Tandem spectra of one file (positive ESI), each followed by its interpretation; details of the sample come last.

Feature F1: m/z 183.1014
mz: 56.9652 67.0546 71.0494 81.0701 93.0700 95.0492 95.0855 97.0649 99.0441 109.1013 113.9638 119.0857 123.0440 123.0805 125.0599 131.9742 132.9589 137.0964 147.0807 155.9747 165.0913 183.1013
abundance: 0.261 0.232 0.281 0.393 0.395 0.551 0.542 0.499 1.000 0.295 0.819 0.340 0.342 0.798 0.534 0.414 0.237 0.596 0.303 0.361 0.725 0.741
label: - [C5H7+] [C4H7O+] [C6H9+] [C7H9+ (C3H6O3 lost)] [C6H7O+ (C4H8O2 lost)] [C7H11+ (C3H4O3 lost)] [C6H9O+ (C4H6O2 lost)] [C5H7O2+ (C5H8O lost)] [C8H13+ (C2H2O3 lost)] - [C9H11+ (CH2O2 + H2O lost)] [C7H7O2+ (C3H8O lost)] [C8H11O+ (C2H4O2 lost)] [C7H9O2+ (C3H6O lost)] - - [C9H13O+ (CH2O2 lost)] [C10H11O+ (2 H2O lost)] - [C10H13O2+ (H2O lost)] [precursor]
Interpretation: Ion C10H15O3+, likely [M+H]+ of C10H14O3; structure open. Confidence 0.81. RT = 4.8 min

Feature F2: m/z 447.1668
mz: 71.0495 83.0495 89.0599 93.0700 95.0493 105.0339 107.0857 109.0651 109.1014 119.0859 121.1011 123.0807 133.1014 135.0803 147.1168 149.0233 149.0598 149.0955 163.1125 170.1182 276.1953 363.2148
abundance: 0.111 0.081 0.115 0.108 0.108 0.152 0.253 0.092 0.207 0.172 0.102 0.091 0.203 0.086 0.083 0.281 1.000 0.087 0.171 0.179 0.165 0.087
label: [C4H7O+] [C5H7O+] [C4H9O2+] [C7H9+] [C6H7O+] [C7H5O+] [C8H11+] [C7H9O+] [C8H13+] [C9H11+] [C9H13+] [C8H11O+] [C10H13+] [C9H11O+] [C11H15+] [C8H5O3+] [C9H9O2+] [C10H13O+] [C11H15O+] - - -
Interpretation: Ion formula probably C23H27O9+. A better scan would help confirm this. Confidence 0.78. RT = 4.9 min

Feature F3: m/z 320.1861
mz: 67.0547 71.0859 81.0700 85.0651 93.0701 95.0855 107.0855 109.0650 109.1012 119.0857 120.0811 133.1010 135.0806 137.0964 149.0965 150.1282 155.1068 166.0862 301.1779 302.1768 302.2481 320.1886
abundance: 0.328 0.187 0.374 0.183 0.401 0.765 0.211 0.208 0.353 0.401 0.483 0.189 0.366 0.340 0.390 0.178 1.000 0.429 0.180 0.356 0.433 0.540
label: [C5H7+] [C5H11+] [C6H9+] [C5H9O+] [C7H9+] [C7H11+] [C8H11+] [C7H9O+] [C8H13+] [C9H11+] [C8H10N+] [C10H13+] [C9H11O+] [C9H13O+] [C10H13O+] [C10H16N+] [C9H15O2+] [C9H12NO2+] - - - [precursor]
Interpretation: Ion C18H26NO4+, likely [M+H]+ of C18H25NO4; structure open. Confidence 0.81. RT = 4.9 min

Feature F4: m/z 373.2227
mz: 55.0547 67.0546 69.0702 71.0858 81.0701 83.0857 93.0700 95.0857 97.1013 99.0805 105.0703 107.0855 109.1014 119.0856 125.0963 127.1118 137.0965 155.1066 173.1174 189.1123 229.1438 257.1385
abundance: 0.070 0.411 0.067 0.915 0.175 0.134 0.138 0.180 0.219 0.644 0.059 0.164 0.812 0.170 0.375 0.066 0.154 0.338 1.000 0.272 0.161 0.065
label: [C4H7+] [C5H7+] [C5H9+] [C5H11+] [C6H9+] [C6H11+] [C7H9+] [C7H11+] [C7H13+] [C6H11O+] [C8H9+] [C8H11+] [C8H13+] [C9H11+] [C8H13O+] [C8H15O+] [C9H13O+] [C9H15O2+] [C9H17O3+] [C9H17O4+] [C12H21O4+] [C13H21O5+]
Interpretation: Ion formula probably C19H33O7+. Another ion of the same compound would help confirm this. Confidence 0.85. RT = 4.9 min

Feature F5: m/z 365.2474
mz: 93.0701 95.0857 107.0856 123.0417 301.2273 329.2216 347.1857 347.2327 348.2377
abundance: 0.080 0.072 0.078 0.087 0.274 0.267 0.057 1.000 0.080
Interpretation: Fragments with one fitting formula: 107.0856 C8H11+, 95.0857 C7H11+, 93.0701 C7H9+. RT = 4.9 min

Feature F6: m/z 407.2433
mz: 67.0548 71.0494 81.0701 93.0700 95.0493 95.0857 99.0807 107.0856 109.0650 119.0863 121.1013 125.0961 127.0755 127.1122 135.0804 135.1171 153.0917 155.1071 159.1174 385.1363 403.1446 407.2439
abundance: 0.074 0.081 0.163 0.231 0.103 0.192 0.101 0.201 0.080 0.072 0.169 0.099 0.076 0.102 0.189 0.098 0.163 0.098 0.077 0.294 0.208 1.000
label: [C5H7+] [C4H7O+] [C6H9+] [C7H9+] [C6H7O+] [C7H11+] [C6H11O+] [C8H11+] [C7H9O+] [C9H11+] [C9H13+] [C8H13O+] [C7H11O2+] [C8H15O+] [C9H11O+] [C10H15+] [C9H13O2+] [C9H15O2+] [C12H15+] - - [precursor]
Interpretation: Ion formula probably C23H35O6+. A better scan would help confirm this. Confidence 0.83. RT = 5.1 min

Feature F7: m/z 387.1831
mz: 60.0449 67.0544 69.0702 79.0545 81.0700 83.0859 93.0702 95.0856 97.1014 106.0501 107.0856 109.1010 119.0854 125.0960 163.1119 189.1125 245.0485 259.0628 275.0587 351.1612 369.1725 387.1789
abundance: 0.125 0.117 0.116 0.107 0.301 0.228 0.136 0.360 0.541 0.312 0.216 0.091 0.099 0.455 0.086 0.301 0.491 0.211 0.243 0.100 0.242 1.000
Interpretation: Losses from the precursor: H2O to 369.1725. Fragments with one fitting formula: 163.1119 C11H15O+, 125.0960 C8H13O+, 119.0854 C9H11+, 109.1010 C8H13+, 107.0856 C8H11+, 106.0501 C3H8NO3+, 97.1014 C7H13+, 95.0856 C7H11+, 93.0702 C7H9+, 83.0859 C6H11+, 81.0700 C6H9+, 79.0545 C6H7+, 69.0702 C5H9+, 67.0544 C5H7+, 60.0449 C2H6NO+. Ranked ion formulas (unconfirmed): C21H28N2O3P+ (94% of fragment height); C20H24FN4O3+ (94% of fragment height). RT = 5.1 min

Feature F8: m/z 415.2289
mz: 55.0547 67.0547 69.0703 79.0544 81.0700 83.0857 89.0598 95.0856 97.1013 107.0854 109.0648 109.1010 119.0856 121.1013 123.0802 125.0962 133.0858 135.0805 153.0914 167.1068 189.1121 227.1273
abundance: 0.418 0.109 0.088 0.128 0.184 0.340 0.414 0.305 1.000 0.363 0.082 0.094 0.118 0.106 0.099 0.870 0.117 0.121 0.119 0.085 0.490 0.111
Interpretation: Fragments with one fitting formula: 153.0914 C9H13O2+, 135.0805 C9H11O+, 133.0858 C6H13O3+, 125.0962 C8H13O+, 123.0802 C8H11O+, 121.1013 C9H13+, 119.0856 C9H11+, 109.1010 C8H13+, 109.0648 C7H9O+, 107.0854 C8H11+, 97.1013 C7H13+, 95.0856 C7H11+, 89.0598 C4H9O2+, 83.0857 C6H11+, 81.0700 C6H9+, 79.0544 C6H7+, 69.0703 C5H9+, 67.0547 C5H7+, 55.0547 C4H7+. Commonly read as 89.0598 (polyethylene glycol unit), though other structures fit. Ranked ion formulas (unconfirmed): C19H36NaO8+ (100% of fragment height). RT = 5.1 min

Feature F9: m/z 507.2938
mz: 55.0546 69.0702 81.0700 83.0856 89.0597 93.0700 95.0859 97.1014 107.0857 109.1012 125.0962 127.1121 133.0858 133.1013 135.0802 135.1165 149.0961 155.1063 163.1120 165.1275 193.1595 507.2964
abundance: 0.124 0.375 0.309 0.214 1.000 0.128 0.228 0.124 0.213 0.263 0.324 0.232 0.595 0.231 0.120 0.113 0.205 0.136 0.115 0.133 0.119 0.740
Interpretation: Fragments with one fitting formula: 165.1275 C11H17O+, 163.1120 C11H15O+, 149.0961 C10H13O+, 135.1165 C10H15+, 133.1013 C10H13+, 133.0858 C6H13O3+, 127.1121 C8H15O+, 125.0962 C8H13O+, 109.1012 C8H13+, 107.0857 C8H11+, 97.1014 C7H13+, 95.0859 C7H11+, 93.0700 C7H9+, 89.0597 C4H9O2+, 83.0856 C6H11+, 81.0700 C6H9+, 69.0702 C5H9+, 55.0546 C4H7+. Commonly read as 133.0858 (polyethylene glycol unit), 89.0597 (polyethylene glycol unit), though other structures fit. Ranked ion formulas (unconfirmed): C28H43O8+ (100% of fragment height). RT = 5.2 min

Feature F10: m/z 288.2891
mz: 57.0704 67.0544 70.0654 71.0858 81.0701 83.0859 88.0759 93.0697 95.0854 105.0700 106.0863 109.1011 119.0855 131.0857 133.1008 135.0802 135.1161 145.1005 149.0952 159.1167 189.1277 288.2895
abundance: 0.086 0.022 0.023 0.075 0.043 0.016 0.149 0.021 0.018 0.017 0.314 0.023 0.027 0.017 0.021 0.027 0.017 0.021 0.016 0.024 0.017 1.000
label: [C4H9+] [C5H7+] [C4H8N+] [C5H11+] [C6H9+] [C6H11+] [C4H10NO+] [C7H9+] [C7H11+] - [C4H12NO2+] [C8H13+] - - - - [C10H15+] - - - - [precursor]
Interpretation: Ion formula probably C17H38NO2+. Confidence 0.87. RT = 5.3 min.
Candidates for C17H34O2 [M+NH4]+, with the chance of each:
- Methyl hexadecanoate, CCCCCCCCCCCCCCCC(=O)OC, p=25%
- FA 17:0, CCCCCCCCCCCCCCCCC(=O)O, p=11%
- something else, p=64%

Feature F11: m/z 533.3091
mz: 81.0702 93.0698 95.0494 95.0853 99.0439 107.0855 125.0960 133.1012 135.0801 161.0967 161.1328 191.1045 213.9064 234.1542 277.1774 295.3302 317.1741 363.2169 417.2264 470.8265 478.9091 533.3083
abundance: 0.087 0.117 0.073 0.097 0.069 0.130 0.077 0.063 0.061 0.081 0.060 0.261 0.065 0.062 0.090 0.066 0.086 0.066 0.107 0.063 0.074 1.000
label: [C6H9+] [C7H9+] [C6H7O+] [C7H11+] [C5H7O2+] [C8H11+] [C8H13O+] [C10H13+] [C9H11O+] [C11H13O+] [C12H17+] [C10H16NaO2+] - - [C15H26NaO3+] - [C19H25O4+] [C21H31O5+] [C22H34NaO6+] - - [precursor]
Interpretation: Ion formula probably C28H46NaO8+. Another ion of the same compound would help confirm this. Confidence 0.77. RT = 5.3 min

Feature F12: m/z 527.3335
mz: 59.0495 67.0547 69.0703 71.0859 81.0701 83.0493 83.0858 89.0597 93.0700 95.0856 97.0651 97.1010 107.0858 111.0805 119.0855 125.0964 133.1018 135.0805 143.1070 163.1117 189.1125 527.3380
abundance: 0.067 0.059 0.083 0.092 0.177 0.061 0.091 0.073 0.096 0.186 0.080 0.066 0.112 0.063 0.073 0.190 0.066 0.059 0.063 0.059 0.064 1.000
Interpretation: Fragments with one fitting formula: 163.1117 C11H15O+, 143.1070 C8H15O2+, 135.0805 C9H11O+, 133.1018 C10H13+, 125.0964 C8H13O+, 119.0855 C9H11+, 111.0805 C7H11O+, 107.0858 C8H11+, 97.1010 C7H13+, 97.0651 C6H9O+, 95.0856 C7H11+, 93.0700 C7H9+, 89.0597 C4H9O2+, 83.0858 C6H11+, 83.0493 C5H7O+, 81.0701 C6H9+, 71.0859 C5H11+, 69.0703 C5H9+, 67.0547 C5H7+, 59.0495 C3H7O+. Commonly read as 89.0597 (polyethylene glycol unit), though other structures fit. Ranked ion formulas (unconfirmed): C25H52O9P+ (100% of fragment height); C27H47N2O8+ (100% of fragment height); C30H48NaO6+ (100% of fragment height). RT = 5.3 min

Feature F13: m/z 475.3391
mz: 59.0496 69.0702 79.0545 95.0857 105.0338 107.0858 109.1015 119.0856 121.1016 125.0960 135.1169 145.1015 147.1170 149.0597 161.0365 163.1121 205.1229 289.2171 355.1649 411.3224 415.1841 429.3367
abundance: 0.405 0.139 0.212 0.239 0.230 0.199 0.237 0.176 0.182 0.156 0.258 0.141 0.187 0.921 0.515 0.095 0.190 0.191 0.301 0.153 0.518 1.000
label: [C3H7O+] [C5H9+] [C6H7+] [C7H11+] [C7H5O+] [C8H11+] [C8H13+] [C9H11+] [C9H13+] [C8H13O+] [C10H15+] [C11H13+] [C11H15+] [C9H9O2+] - [C11H15O+] [C13H17O2+] [C19H29O2+] - - - [C28H45O3+ (CH2O2 lost)]
Interpretation: Ion formula probably C29H47O5+. Confidence 0.76. RT = 5.4 min

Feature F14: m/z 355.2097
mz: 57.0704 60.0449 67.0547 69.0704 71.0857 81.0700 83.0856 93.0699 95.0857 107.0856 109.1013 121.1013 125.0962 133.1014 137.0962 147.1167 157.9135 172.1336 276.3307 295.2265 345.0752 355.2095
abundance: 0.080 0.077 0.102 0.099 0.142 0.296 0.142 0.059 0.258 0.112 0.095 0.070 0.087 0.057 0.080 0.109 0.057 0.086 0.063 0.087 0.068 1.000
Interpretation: Fragments with one fitting formula: 172.1336 C9H18NO2+, 147.1167 C11H15+, 137.0962 C9H13O+, 133.1014 C10H13+, 125.0962 C8H13O+, 121.1013 C9H13+, 109.1013 C8H13+, 107.0856 C8H11+, 95.0857 C7H11+, 93.0699 C7H9+, 83.0856 C6H11+, 81.0700 C6H9+, 71.0857 C5H11+, 69.0704 C5H9+, 67.0547 C5H7+, 60.0449 C2H6NO+, 57.0704 C4H9+. RT = 5.4 min

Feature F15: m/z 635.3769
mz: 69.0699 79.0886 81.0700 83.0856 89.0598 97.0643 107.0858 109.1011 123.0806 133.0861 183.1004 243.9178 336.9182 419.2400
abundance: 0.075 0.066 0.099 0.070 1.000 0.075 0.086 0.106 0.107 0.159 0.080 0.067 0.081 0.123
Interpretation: Fragments with one fitting formula: 133.0861 C6H13O3+, 123.0806 C8H11O+, 109.1011 C8H13+, 107.0858 C8H11+, 89.0598 C4H9O2+, 83.0856 C6H11+, 81.0700 C6H9+, 69.0699 C5H9+. Commonly read as 133.0861 (polyethylene glycol unit), 89.0598 (polyethylene glycol unit), though other structures fit. RT = 5.5 min

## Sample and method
Acquired on: Q Exactive
Study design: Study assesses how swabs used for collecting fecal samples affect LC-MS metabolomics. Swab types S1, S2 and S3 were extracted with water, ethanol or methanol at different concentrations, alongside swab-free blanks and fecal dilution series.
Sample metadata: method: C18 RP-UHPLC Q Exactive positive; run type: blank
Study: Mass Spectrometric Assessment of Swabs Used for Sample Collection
